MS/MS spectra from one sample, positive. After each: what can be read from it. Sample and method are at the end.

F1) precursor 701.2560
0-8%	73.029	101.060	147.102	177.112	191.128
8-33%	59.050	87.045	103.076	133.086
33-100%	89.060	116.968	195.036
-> Small ions: 147.102 C7H15O3+, 133.086 C6H13O3+, 103.076 C5H11O2+, 89.060 C4H9O2+, 87.045 C4H7O2+, 73.029 C3H5O2+. RT 2.5 min.

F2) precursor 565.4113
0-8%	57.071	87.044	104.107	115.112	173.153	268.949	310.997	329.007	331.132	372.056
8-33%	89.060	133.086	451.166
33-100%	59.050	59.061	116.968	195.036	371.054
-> Small ions: 133.086 C6H13O3+, 115.112 C7H15O+, 104.107 C5H14NO+, 89.060 C4H9O2+, 87.044 C4H7O2+, 57.071 C4H9+. RT 2.6 min.

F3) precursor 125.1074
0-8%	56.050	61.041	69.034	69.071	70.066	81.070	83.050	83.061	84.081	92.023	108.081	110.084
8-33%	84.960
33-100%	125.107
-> Neutral losses: C3H6 to 83.061. Tentative composition C7H13N2+. RT 2.6 min.

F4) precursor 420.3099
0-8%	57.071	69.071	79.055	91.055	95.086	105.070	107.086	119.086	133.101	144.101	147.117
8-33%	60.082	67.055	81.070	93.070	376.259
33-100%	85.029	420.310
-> Ion C25H42NO4+, likely [M+H]+ of C25H41NO4; structure open. Class: Fatty Acyls. (p = 0.76). RT 2.7 min.

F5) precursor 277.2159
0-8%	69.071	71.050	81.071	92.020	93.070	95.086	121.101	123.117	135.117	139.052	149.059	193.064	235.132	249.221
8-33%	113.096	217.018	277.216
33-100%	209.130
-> Tentative composition C18H29O2+. Much of the strong signal is not assigned to this ion. RT 2.7 min.

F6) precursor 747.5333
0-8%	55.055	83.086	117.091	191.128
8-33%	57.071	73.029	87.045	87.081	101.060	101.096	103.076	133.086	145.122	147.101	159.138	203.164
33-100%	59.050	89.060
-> Small ions: 145.122 C8H17O2+, 133.086 C6H13O3+, 103.076 C5H11O2+, 101.096 C6H13O+, 101.060 C5H9O2+, 89.060 C4H9O2+, 87.045 C4H7O2+, 73.029 C3H5O2+. RT 2.7 min.

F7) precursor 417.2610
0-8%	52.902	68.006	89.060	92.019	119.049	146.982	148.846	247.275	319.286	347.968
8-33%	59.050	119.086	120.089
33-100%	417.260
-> Neutral losses: H3PO4 to 319.286. Small ions: 119.086 C9H11+, 119.049 C8H7O+, 89.060 C4H9O2+. RT 2.7 min.

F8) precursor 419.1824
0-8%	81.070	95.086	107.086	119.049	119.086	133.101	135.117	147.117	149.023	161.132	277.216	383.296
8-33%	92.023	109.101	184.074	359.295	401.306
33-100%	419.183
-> Small ions: 147.117 C11H15+, 135.117 C10H15+, 133.101 C10H13+, 119.086 C9H11+, 109.101 C8H13+, 107.086 C8H11+, 95.086 C7H11+, 81.070 C6H9+. RT 2.8 min.

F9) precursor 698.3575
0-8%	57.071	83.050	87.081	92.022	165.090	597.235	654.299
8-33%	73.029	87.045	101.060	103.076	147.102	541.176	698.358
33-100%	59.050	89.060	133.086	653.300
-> Neutral losses: C2H7N to 653.300. Small ions: 147.102 C7H15O3+, 133.086 C6H13O3+, 103.076 C5H11O2+, 101.060 C5H9O2+, 89.060 C4H9O2+, 87.045 C4H7O2+, 73.029 C3H5O2+, 57.071 C4H9+. RT 2.8 min.

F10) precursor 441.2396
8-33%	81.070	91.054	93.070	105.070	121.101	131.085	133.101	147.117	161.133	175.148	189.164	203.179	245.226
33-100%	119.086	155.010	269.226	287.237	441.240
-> Small ions: 147.117 C11H15+, 133.101 C10H13+, 131.085 C10H11+, 121.101 C9H13+, 119.086 C9H11+, 105.070 C8H9+, 91.054 C7H7+, 81.070 C6H9+. RT 3.0 min.

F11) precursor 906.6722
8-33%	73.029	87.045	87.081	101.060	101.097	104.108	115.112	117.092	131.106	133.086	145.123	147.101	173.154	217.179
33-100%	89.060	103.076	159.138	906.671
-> Tentative composition C45H96NO16+. (p = 0.69). RT 3.0 min.

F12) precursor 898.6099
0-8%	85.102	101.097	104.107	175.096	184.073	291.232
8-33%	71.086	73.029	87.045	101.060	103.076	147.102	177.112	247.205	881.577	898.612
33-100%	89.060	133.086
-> Tentatively CCCCCCCCCc1ccc(OCCOCCOCCOCCOCCOCCOCCOCCOCCOCCOCCOCCOCCOCCOCCO)cc1 or a related isomer (C45H84O16, [M+NH4]+). Class: Phenol ethers. (p = 0.52). RT 3.0 min.
Candidates for C45H84O16 [M+NH4]+, with the chance of each: 0.38 CCCCCCCCCc1ccc(OCCOCCOCCOCCOCCOCCOCCOCCOCCOCCOCCOCCOCCOCCOCCO)cc1; 0.06 CCCCCCCCCc1ccccc1OCCOCCOCCOCCOCCOCCOCCOCCOCCOCCOCCOCCOCCOCCOCCO; 0.04 CCC(C)CCC(CC)c1ccc(OCCOCCOCCOCCOCCOCCOCCOCCOCCOCCOCCOCCOCCOCCOCCO)cc1; 0.04 CCCCCCC(C)(C)c1ccc(OCCOCCOCCOCCOCCOCCOCCOCCOCCOCCOCCOCCOCCOCCOCCO)cc1; 0.03 CCCCCC(C)(CC)c1ccc(OCCOCCOCCOCCOCCOCCOCCOCCOCCOCCOCCOCCOCCOCCOCCO)cc1; 0.45 other

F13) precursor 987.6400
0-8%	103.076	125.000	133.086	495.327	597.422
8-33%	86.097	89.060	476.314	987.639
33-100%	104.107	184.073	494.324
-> Tentative composition C48H97N2O14P2+. Class: Glycerophospholipids. (p = 0.88). RT 3.1 min.

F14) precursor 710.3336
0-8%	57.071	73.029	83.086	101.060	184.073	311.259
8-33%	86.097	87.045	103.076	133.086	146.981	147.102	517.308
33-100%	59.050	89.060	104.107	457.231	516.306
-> Small ions: 147.102 C7H15O3+, 133.086 C6H13O3+, 104.107 C5H14NO+, 103.076 C5H11O2+, 101.060 C5H9O2+, 89.060 C4H9O2+, 87.045 C4H7O2+. RT 3.1 min.

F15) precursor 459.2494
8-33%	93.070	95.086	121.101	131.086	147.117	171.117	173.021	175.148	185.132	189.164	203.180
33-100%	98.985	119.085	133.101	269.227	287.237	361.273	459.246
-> Neutral losses: H3PO4 to 361.273. Ion formula C23H40O7P+; adduct and structure open. Class: Glycerophospholipids. (p = 0.93). RT 3.3 min.

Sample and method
Species: Homo sapiens
Mass spectrometer: Q-Exactive MS
Study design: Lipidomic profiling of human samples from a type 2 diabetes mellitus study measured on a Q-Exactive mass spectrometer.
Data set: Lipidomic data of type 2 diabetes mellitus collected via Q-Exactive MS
Keywords: metabolomics
Repository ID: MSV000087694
